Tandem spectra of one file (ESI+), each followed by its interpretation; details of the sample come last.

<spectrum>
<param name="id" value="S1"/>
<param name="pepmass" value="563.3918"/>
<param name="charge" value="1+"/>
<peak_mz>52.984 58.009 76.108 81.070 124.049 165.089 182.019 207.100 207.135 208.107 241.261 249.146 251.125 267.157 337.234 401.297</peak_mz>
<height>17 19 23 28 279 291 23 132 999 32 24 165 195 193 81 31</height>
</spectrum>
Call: No confident formula. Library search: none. Elutes at 8.3 min.

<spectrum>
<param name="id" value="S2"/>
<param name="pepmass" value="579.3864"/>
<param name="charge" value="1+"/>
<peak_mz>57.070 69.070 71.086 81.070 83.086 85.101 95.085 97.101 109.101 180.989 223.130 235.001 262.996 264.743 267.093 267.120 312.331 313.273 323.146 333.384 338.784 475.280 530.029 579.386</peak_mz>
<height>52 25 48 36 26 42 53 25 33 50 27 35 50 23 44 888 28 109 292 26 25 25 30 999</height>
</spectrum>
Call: Tentative composition C31H56NaO8+. Elutes at 8.4 min.
Peaks:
- 579.386 precursor
- 323.146 C15H24NaO6+
- 313.273 C19H37O3+
- 267.120 C12H20NaO5+
- 95.085 C7H11+
- 85.101 C6H13+
- 81.070 C6H9+
- 71.086 C5H11+
- 57.070 C4H9+

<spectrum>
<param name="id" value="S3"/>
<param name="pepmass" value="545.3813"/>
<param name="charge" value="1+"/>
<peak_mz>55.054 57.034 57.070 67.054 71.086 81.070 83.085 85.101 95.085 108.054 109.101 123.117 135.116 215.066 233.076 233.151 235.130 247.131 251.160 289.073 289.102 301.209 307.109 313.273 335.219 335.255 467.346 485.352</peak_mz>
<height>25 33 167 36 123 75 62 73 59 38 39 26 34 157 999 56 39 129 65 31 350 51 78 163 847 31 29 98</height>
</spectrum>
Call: By mass alone: 95.085 C7H11+, 85.101 C6H13+, 83.085 C6H11+, 81.070 C6H9+, 71.086 C5H11+, 57.070 C4H9+. No confident formula. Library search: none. Elutes at 8.4 min.

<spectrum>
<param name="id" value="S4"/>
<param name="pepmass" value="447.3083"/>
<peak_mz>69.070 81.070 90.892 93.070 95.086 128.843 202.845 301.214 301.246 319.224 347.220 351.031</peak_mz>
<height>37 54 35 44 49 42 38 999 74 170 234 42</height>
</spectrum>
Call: Tentative composition C25H44NaO5+. This scan alone may not settle the call. Elutes at 8.4 min.
Peaks:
- 347.220 C19H32NaO4+ (loss of C6H12O)
- 319.224 C18H32NaO3+ (loss of C7H12O2)
- 301.214 C18H30NaO2+ (loss of C7H14O3)
- 95.086 C7H11+
- 93.070 C7H9+
- 81.070 C6H9+

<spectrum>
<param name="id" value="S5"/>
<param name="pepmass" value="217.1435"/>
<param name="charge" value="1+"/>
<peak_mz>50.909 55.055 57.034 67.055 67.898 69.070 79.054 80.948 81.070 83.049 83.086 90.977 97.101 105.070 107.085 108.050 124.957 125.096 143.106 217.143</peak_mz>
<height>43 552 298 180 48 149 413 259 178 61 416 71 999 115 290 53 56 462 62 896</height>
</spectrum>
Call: Tentatively the lipid MG 8:0;O (C11H22O5, [M+H-H2O]+). Elutes at 8.5 min.
Peaks:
- 217.143 precursor
- 143.106 C8H15O2+ (loss of C3H6O2)
- 125.096 C8H13O+ (loss of C3H8O3)
- 107.085 C8H11+ (loss of C3H10O4)
- 105.070 C8H9+ (loss of C3H12O4)
- 97.101 C7H13+ (loss of C4H8O4)
- 83.086 C6H11+ (loss of C5H10O4)
- 83.049 C5H7O+ (loss of C6H14O3)
- 81.070 C6H9+ (loss of C5H12O4)
- 79.054 C6H7+ (loss of C5H14O4)
- 69.070 C5H9+ (loss of C6H12O4)
- 67.055 C5H7+ (loss of C6H14O4)
- 57.034 C3H5O+ (loss of C8H16O3)
- 55.055 C4H7+ (loss of C7H14O4)

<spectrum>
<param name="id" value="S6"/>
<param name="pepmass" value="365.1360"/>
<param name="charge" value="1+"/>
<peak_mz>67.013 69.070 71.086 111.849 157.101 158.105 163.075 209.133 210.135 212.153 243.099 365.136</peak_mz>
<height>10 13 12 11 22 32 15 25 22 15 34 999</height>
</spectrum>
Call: [M+Na]+ of C20H22O5; best candidate, uncertain: Di(propylene glycol) dibenzoate, CC(COCC(C)OC(=O)c1ccccc1)OC(=O)c1ccccc1. Elutes at 8.6 min.
Structure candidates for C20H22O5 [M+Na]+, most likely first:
- Di(propylene glycol) dibenzoate, CC(COCC(C)OC(=O)c1ccccc1)OC(=O)c1ccccc1 (0.51)
- other (0.49)
Peaks:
- 365.136 precursor
- 243.099 C13H16NaO3+ (loss of C7H6O2)
- 209.133 C16H17+ (loss of C4H5NaO5)
- 163.075 C10H11O2+
- 157.101 C12H13+
- 71.086 C5H11+
- 69.070 C5H9+

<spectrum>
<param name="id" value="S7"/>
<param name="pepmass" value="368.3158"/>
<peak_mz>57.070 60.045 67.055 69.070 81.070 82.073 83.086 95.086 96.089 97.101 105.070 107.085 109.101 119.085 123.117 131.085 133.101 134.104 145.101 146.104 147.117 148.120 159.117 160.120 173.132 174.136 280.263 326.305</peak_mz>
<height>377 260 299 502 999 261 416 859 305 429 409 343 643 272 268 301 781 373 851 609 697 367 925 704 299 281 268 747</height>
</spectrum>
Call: Tentative composition C22H42NO3+. This scan alone may not settle the call. Elutes at 8.6 min.
Peaks:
- 326.305 C20H40NO2+ (loss of C2H2O)
- 280.263 C18H34NO+ (loss of C4H8O2)
- 173.132 C13H17+ (loss of C9H25NO3)
- 159.117 C12H15+
- 147.117 C11H15+
- 145.101 C11H13+
- 133.101 C10H13+
- 131.085 C10H11+
- 123.117 C9H15+
- 119.085 C9H11+
- 109.101 C8H13+
- 107.085 C8H11+
- 105.070 C8H9+
- 97.101 C7H13+
- 95.086 C7H11+
- 83.086 C6H11+
- 81.070 C6H9+
- 69.070 C5H9+
- 67.055 C5H7+
- 60.045 C2H6NO+
- 57.070 C4H9+

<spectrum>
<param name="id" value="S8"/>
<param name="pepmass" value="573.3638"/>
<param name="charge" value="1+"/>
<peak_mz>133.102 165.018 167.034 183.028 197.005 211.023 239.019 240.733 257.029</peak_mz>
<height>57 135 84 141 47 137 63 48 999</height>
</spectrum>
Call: By mass alone: 133.102 C10H13+. Ranked ion formulas (unconfirmed): C27H55N2NaO7P+ (93% of fragment height). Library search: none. Elutes at 8.6 min.

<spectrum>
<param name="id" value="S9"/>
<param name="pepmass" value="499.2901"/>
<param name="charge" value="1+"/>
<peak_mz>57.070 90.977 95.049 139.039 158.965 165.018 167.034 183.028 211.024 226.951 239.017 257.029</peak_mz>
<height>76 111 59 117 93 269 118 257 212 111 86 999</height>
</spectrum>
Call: Ranked ion formulas (unconfirmed): C26H43O9+ (69% of fragment height). If C26H43O9+: main product ions: 257.029 C10H9O8+, 211.024 C9H7O6+, 183.028 C8H7O5+, 167.034 C8H7O4+, 165.018 C8H5O4+, 139.039 C7H7O3+, 95.049 C6H7O+, 57.070 C4H9+. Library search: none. Elutes at 8.7 min.

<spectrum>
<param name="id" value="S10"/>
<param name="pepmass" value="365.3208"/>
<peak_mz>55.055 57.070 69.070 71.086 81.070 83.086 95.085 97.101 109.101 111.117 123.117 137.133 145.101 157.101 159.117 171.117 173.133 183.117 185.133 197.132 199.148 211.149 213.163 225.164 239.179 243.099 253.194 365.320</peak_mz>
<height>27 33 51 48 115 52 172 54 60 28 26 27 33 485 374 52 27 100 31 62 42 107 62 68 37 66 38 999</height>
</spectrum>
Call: Tentative composition C27H41+. Elutes at 8.8 min.
Peaks:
- 365.320 precursor
- 253.194 C19H25+ (loss of C8H16)
- 239.179 C18H23+ (loss of C9H18)
- 225.164 C17H21+ (loss of C10H20)
- 213.163 C16H21+ (loss of C11H20)
- 211.149 C16H19+ (loss of C11H22)
- 199.148 C15H19+ (loss of C12H22)
- 197.132 C15H17+ (loss of C12H24)
- 185.133 C14H17+ (loss of C13H24)
- 183.117 C14H15+ (loss of C13H26)
- 173.133 C13H17+ (loss of C14H24)
- 171.117 C13H15+ (loss of C14H26)
- 159.117 C12H15+
- 157.101 C12H13+
- 145.101 C11H13+
- 137.133 C10H17+
- 123.117 C9H15+
- 111.117 C8H15+
- 109.101 C8H13+
- 97.101 C7H13+
- 95.085 C7H11+
- 83.086 C6H11+
- 81.070 C6H9+
- 71.086 C5H11+
- 69.070 C5H9+
- 57.070 C4H9+
- 55.055 C4H7+

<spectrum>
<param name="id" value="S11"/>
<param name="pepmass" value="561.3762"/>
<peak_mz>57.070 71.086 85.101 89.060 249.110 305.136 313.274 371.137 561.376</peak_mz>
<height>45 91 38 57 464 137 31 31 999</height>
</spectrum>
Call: Tentative composition C31H54NaO7+. Elutes at 8.8 min.
Peaks:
- 561.376 precursor
- 313.274 C19H37O3+
- 305.136 C15H22NaO5+
- 249.110 C12H18NaO4+
- 85.101 C6H13+
- 71.086 C5H11+
- 57.070 C4H9+

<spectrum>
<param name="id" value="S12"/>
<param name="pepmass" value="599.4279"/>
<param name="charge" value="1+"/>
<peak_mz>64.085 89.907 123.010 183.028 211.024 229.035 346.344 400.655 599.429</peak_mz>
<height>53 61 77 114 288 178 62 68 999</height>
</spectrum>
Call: Tentative composition C35H60NaO6+. This scan alone may not settle the call. Elutes at 9.0 min.

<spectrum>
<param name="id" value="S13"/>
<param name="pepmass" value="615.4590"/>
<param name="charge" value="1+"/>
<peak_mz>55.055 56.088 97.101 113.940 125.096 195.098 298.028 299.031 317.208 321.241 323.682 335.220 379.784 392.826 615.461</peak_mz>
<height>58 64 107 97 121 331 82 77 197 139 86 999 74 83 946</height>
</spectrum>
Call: Tentative composition C36H64NaO6+. Elutes at 9.1 min.
Peaks:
- 615.461 precursor
- 335.220 C18H32NaO4+
- 321.241 C18H34NaO3+
- 317.208 C18H30NaO3+
- 195.098 C9H16NaO3+
- 125.096 C8H13O+
- 97.101 C7H13+
- 55.055 C4H7+

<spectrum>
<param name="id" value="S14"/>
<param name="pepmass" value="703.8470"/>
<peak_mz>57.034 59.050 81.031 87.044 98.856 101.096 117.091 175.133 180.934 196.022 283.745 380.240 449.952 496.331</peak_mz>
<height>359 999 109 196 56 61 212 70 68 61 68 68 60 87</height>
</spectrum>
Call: By mass alone: 117.091 C6H13O2+, 101.096 C6H13O+, 87.044 C4H7O2+, 59.050 C3H7O+, 57.034 C3H5O+. No confident formula. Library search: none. Elutes at 9.2 min.

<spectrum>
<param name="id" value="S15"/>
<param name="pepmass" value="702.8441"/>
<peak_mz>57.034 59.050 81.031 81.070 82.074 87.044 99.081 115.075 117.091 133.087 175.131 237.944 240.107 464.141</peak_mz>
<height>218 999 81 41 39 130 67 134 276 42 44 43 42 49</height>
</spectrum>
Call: By mass alone: 117.091 C6H13O2+, 115.075 C6H11O2+, 99.081 C6H11O+, 87.044 C4H7O2+, 59.050 C3H7O+, 57.034 C3H5O+. No confident formula. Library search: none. Elutes at 9.2 min.

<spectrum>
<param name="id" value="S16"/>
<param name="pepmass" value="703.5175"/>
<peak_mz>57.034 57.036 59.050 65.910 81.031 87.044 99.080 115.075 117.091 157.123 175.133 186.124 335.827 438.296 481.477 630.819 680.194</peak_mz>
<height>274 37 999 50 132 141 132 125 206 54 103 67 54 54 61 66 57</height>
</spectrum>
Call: By mass alone: 157.123 C9H17O2+, 117.091 C6H13O2+, 115.075 C6H11O2+, 99.080 C6H11O+, 87.044 C4H7O2+, 59.050 C3H7O+, 57.034 C3H5O+. Ranked ion formulas (unconfirmed): C46H68N2NaO2+ (72% of fragment height). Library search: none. Elutes at 9.2 min.

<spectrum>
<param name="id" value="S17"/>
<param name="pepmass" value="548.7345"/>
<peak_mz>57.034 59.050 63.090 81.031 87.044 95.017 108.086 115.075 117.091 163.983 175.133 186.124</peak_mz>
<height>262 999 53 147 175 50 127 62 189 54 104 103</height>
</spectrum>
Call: By mass alone: 117.091 C6H13O2+, 115.075 C6H11O2+, 87.044 C4H7O2+, 59.050 C3H7O+, 57.034 C3H5O+. No confident formula. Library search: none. Elutes at 9.5 min.

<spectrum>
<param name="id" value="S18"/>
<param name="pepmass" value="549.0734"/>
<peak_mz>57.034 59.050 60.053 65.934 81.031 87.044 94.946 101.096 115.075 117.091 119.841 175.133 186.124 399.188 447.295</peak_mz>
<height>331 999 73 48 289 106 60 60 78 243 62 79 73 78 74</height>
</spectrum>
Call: By mass alone: 117.091 C6H13O2+, 115.075 C6H11O2+, 101.096 C6H13O+, 87.044 C4H7O2+, 59.050 C3H7O+, 57.034 C3H5O+. No confident formula. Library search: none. Elutes at 9.6 min.

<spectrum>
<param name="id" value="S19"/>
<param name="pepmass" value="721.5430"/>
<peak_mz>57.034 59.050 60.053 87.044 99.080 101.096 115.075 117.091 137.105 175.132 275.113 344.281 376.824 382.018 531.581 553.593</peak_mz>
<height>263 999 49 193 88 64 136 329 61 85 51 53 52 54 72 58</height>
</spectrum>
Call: By mass alone: 117.091 C6H13O2+, 115.075 C6H11O2+, 101.096 C6H13O+, 99.080 C6H11O+, 87.044 C4H7O2+, 59.050 C3H7O+, 57.034 C3H5O+. No confident formula. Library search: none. Elutes at 9.6 min.

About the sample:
Source given for the study: environmental samples
Acquired on: Q Exactive
Preparation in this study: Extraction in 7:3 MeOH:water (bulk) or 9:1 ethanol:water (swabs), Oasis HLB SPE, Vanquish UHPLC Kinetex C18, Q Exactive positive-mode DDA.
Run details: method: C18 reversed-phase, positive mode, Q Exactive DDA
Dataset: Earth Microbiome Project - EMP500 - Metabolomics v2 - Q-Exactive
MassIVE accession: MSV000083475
